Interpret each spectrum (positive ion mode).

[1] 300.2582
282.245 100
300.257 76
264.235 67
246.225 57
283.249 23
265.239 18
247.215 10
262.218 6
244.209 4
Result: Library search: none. No formula scored well. Mass differences fit H2O to 282.245, 2 H2O to 264.235, 3 H2O to 246.225. Eluted at 2.0 min.

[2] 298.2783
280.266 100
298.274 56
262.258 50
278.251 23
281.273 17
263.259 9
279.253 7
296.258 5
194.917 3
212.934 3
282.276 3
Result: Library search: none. No formula scored well. Mass differences fit H2O to 280.266, 2 H2O to 262.258. Eluted at 2.5 min.

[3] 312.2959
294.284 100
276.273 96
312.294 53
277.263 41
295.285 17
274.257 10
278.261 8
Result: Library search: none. No formula scored well. Mass differences fit H2O to 294.284, 2 H2O to 276.273. Eluted at 4.2 min.

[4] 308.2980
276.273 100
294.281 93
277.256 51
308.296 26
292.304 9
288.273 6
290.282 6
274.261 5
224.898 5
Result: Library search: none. No formula scored well. Mass differences fit CH5N to 277.256, CH4O to 276.273. Eluted at 4.4 min.

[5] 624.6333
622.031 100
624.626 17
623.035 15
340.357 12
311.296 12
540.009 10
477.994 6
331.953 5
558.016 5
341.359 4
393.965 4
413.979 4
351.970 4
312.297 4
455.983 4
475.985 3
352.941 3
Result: Tentative composition C40H82NO3+. This scan alone may not settle the call. Some main peaks are unassigned, so the spectrum may be mixed. Eluted at 8.2 min.

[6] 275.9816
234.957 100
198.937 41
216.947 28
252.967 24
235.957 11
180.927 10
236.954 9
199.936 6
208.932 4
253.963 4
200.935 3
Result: Reads as inorganic or metal-containing ion. Eluted at 11.4 min.

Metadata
The study covers: Streptomyces cattleya RLe1, Streptomyces mobaraensis RLe3, Streptomyces albospinus RLe7, Streptomyces lividans RLe9
Instrument: micrOTOF-Q II
Preparation in this study: Colonies excised from agar after 96 h, extracted with 1 mL ACN:MeOH or ACN:water, with or without 0.1% formic acid, sonicated. UPLC C18 Kinetex, water/ACN gradient with formic acid, micrOTOF-QII positive ESI.
Time: 96 hours
Medium: solid medium
Study: Lychnophora ericoides Endophytes Coculture 02
Tags: Lychnophora ericoides, Actinobacteria, Endophytes, Fungi, Streptomyces, Kitasatospora
MassIVE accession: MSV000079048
